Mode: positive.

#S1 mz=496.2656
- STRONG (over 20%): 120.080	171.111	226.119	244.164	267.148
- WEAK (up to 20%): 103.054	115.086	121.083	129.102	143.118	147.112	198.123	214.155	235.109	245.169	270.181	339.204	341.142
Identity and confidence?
Low-mass fragments fit 143.118 C7H15N2O+, 120.080 C8H10N+, 103.054 C8H7+. Commonly read as 120.080 (phenylalanine immonium), though other structures fit. Eluted at 206 s.

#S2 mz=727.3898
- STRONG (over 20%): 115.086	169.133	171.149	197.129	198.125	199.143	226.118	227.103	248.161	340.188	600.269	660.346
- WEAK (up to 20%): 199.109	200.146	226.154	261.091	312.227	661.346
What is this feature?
Low-mass fragments fit 115.086 C5H11N2O+. Eluted at 217 s.

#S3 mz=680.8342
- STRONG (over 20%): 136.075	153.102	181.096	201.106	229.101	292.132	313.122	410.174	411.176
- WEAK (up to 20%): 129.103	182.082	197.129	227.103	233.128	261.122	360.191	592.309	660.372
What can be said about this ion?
Low-mass fragments fit 129.103 C6H13N2O+. Eluted at 204 s.

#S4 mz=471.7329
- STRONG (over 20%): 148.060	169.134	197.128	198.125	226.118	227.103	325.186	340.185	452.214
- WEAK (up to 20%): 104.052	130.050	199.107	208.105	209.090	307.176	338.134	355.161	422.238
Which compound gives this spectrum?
Low-mass fragments fit 169.134 C9H17N2O+, 130.050 C5H8NO3+. Eluted at 194 s.

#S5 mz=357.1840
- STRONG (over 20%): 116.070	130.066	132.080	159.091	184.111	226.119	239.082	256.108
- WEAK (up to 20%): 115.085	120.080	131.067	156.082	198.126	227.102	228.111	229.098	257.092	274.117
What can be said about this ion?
Low-mass fragments fit 159.091 C10H11N2+, 156.082 C11H10N+, 132.080 C9H10N+, 130.066 C9H8N+, 120.080 C8H10N+, 116.070 C5H10NO2+. Commonly read as 159.091 (tryptophan immonium), 130.066 (indole methylene), though other structures fit. Eluted at 205 s.

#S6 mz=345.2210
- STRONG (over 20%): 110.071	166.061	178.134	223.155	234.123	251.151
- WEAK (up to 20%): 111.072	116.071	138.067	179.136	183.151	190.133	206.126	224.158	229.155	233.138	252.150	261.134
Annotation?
Likely magnesium adduct ion: MgC13H34N2O5Na+. Eluted at 226 s.

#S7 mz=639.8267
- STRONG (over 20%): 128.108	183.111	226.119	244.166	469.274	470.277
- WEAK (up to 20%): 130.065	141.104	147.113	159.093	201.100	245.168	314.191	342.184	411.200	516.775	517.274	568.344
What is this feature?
Low-mass fragments fit 147.113 C6H15N2O2+, 130.065 C9H8N+. Eluted at 216 s.

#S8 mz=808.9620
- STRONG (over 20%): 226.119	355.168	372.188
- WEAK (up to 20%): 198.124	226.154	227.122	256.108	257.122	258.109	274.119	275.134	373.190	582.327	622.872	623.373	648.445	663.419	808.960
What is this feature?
No annotation. Eluted at 226 s.

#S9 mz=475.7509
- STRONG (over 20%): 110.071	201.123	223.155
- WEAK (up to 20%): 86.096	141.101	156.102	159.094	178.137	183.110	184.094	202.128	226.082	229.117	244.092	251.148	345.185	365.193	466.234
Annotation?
Low-mass fragments fit 156.102 C8H14NO2+, 110.071 C5H8N3+, 86.096 C5H12N+. Commonly read as 110.071 (histidine immonium), though other structures fit. Eluted at 222 s.

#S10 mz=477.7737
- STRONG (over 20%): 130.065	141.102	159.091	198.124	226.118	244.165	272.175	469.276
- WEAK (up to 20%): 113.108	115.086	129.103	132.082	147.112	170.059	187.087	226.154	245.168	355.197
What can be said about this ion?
Low-mass fragments fit 159.091 C10H11N2+, 147.112 C6H15N2O2+, 130.065 C9H8N+, 115.086 C5H11N2O+, 113.108 C6H13N2+. Commonly read as 159.091 (tryptophan immonium), 130.065 (indole methylene), though other structures fit. Eluted at 197 s.

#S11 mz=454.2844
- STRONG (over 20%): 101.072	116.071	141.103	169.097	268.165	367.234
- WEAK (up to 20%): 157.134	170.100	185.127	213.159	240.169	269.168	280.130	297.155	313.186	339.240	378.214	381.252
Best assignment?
Low-mass fragments fit 157.134 C8H17N2O+, 141.103 C7H13N2O+, 116.071 C5H10NO2+, 101.072 C4H9N2O+. Eluted at 224 s.

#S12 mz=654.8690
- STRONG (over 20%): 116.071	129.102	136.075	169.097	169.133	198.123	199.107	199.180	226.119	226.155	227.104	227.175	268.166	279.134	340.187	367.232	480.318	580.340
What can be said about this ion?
Low-mass fragments fit 116.071 C5H10NO2+. Eluted at 221 s.

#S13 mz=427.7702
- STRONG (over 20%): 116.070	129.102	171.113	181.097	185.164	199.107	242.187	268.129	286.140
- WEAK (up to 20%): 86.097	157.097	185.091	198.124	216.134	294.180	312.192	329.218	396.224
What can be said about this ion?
Low-mass fragments fit 116.070 C5H10NO2+, 86.097 C5H12N+. Eluted at 186 s.

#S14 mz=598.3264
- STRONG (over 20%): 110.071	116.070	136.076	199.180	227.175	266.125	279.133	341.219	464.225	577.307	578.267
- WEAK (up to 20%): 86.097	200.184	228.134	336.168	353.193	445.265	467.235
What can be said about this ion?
Low-mass fragments fit 116.070 C5H10NO2+, 86.097 C5H12N+. Eluted at 201 s.

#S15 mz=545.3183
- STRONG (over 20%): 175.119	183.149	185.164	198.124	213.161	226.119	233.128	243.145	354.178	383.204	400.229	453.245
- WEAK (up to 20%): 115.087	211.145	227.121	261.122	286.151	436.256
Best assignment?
Low-mass fragments fit 115.087 C5H11N2O+. Candidate ion formulas, none certain: C25H45N4O9+ (97% of fragment height). Eluted at 221 s.

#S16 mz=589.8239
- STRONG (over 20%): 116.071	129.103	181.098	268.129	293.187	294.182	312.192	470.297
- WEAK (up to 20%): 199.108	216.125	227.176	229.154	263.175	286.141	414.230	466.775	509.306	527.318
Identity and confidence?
Low-mass fragments fit 129.103 C6H13N2O+, 116.071 C5H10NO2+. Eluted at 213 s.

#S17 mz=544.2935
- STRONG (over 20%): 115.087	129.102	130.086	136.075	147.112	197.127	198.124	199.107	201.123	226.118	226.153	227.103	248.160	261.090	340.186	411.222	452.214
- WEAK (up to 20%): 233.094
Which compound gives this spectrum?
Low-mass fragments fit 147.112 C6H15N2O2+, 115.087 C5H11N2O+. Eluted at 189 s.

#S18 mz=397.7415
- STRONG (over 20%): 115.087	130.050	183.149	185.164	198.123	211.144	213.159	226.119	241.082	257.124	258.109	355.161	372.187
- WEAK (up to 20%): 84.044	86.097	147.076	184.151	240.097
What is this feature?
Low-mass fragments fit 147.076 C5H11N2O3+, 130.050 C5H8NO3+, 115.087 C5H11N2O+, 86.097 C5H12N+, 84.044 C4H6NO+. Commonly read as 84.044 (glutamate or glutamine fragment), though other structures fit. Eluted at 194 s.

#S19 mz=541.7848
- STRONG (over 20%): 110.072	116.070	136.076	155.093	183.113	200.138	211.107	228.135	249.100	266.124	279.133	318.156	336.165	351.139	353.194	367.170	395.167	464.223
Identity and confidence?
Low-mass fragments fit 155.093 C6H11N4O+, 116.070 C5H10NO2+. Eluted at 185 s.

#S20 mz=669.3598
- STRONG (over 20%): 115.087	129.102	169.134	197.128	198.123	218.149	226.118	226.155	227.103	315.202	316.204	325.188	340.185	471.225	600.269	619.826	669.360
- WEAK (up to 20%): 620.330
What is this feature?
Low-mass fragments fit 169.134 C9H17N2O+, 129.102 C6H13N2O+, 115.087 C5H11N2O+. Eluted at 205 s.

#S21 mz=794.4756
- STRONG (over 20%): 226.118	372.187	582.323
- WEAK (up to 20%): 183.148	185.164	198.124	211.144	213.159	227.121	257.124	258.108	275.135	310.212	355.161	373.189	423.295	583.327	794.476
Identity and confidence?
Tentatively CCC(C)C(NC(=O)C1CCCN1C(=O)C(CC(C)C)NC(=O)C(N)C(C)C)C(=O)N1CCCC1C(=O)NC(CCC(N)=O)C(=O)NC(CCC(N)=O)C(=O)O or a related isomer (C37H63N9O10, [M+H]+). Class: Polypeptides. Eluted at 194 s.
Possible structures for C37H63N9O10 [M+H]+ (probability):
  28% CCC(C)C(NC(=O)C1CCCN1C(=O)C(CC(C)C)NC(=O)C(N)C(C)C)C(=O)N1CCCC1C(=O)NC(CCC(N)=O)C(=O)NC(CCC(N)=O)C(=O)O
  4% CCC(C)C(NC(=O)C(N)C(C)C)C(=O)N1CCCC1C(=O)NC(C(=O)N1CCCC1C(=O)NC(CCC(N)=O)C(=O)NC(CCC(N)=O)C(=O)O)C(C)CC (in silico)
  68% something else
Peaks:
  211.144 C11H19N2O2+
  213.159 C11H21N2O2+
  310.212 C16H28N3O3+
  794.476 precursor

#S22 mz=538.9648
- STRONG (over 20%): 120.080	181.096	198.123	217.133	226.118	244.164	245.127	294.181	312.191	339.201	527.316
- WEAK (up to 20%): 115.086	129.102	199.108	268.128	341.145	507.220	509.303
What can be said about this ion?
Low-mass fragments fit 120.080 C8H10N+, 115.086 C5H11N2O+. Commonly read as 120.080 (phenylalanine immonium), though other structures fit. Eluted at 228 s.

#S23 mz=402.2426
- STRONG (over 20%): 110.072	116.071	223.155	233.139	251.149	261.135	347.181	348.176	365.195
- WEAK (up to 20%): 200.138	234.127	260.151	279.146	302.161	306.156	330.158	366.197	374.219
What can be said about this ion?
Low-mass fragments fit 116.071 C5H10NO2+. Eluted at 227 s.

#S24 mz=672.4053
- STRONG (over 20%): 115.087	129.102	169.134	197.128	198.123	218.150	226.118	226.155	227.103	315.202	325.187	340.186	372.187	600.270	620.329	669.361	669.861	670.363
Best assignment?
Low-mass fragments fit 169.134 C9H17N2O+, 115.087 C5H11N2O+. Eluted at 203 s.

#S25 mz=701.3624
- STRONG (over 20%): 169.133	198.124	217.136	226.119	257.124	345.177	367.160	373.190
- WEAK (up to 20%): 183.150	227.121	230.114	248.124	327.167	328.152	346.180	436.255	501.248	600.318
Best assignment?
Unknown. Eluted at 199 s.

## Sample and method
Sample origin: Homo sapiens
Acquired on: maXis
Study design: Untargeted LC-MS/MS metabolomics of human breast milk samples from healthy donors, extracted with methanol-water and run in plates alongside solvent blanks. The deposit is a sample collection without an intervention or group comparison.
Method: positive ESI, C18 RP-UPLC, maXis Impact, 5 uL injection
Material: breast milk
Extract: methanol-water (4:1)
Clinical group: healthy
Repository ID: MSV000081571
